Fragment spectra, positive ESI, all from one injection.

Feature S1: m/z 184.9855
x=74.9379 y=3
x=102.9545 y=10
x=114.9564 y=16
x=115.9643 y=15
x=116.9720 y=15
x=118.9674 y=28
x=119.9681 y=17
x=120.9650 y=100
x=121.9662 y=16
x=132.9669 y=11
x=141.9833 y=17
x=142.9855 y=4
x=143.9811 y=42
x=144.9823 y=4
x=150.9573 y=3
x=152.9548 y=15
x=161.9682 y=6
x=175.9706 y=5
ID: Reads as inorganic or metal-containing ion. Confidence 0.80. Elutes at 9.3 min.

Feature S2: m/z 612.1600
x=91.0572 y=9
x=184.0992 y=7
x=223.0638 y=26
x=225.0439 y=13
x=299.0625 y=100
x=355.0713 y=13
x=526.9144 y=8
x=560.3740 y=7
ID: Reads as siloxane background ion. Confidence 0.95. Elutes at 9.5 min.

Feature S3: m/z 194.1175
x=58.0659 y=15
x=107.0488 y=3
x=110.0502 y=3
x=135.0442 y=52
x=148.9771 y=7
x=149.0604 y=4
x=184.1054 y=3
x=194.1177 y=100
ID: Tentatively (4-carboxyphenyl)methyl-trimethylazanium, C[N+](C)(C)Cc1ccc(C(=O)O)cc1 or a related isomer (C11H16NO2, [M]+). Confidence 0.52. Elutes at 9.4 min.
Ranked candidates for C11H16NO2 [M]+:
- (4-carboxyphenyl)methyl-trimethylazanium, C[N+](C)(C)Cc1ccc(C(=O)O)cc1 (0.34)
- (3-carboxyphenyl)methyl-trimethylazanium, C[N+](C)(C)Cc1cccc(C(=O)O)c1 (0.06)
- not listed (0.60)
Peaks:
- 58.0659 = C3H8N+ (C8H8O2 lost)
- 107.0488 = C7H7O+ (C4H9NO lost)
- 135.0442 = C8H7O2+ (C3H9N lost)
- 149.0604 = C9H9O2+ (C2H7N lost)
- 194.1177 = precursor

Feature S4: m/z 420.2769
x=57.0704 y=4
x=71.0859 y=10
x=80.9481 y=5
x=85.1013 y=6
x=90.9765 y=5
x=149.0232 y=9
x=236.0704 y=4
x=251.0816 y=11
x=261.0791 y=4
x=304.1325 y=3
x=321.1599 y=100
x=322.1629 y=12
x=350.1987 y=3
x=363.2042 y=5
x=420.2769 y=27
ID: Fragments with one fitting formula: 85.1013 C6H13+, 71.0859 C5H11+. No formula scored well. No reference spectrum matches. Elutes at 9.4 min.

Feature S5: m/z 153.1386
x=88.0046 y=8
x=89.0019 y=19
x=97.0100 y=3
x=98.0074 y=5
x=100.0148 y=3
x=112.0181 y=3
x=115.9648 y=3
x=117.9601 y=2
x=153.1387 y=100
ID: The ion is C9H17N2+. Another ion of the same compound would help confirm this. Elutes at 9.4 min.

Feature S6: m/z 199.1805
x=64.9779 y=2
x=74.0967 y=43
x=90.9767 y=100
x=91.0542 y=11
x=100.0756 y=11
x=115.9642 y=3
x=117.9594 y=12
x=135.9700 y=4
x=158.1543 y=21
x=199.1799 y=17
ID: Ion formula probably C11H23N2O+. Some main peaks are unassigned, so the spectrum may be mixed. Elutes at 9.4 min.

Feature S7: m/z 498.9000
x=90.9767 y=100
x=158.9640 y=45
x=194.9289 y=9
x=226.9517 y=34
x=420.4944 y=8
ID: Likely salt cluster ion: C7H3O10F6Na6+. Confidence 0.96. Elutes at 9.4 min.

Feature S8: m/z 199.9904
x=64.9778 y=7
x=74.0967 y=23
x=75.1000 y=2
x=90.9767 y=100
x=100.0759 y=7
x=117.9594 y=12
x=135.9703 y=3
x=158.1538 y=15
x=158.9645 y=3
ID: Reads as inorganic or metal-containing ion. Confidence 0.80. Elutes at 9.4 min.

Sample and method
Source: Rattus norvegicus
Instrument: Q Exactive
Preparation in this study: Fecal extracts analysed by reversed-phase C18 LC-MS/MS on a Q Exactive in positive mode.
Setting: normal light-dark cycle
Material: feces
Treatment: prebiotic diet
Study: ONR Primary - Rat - fecal
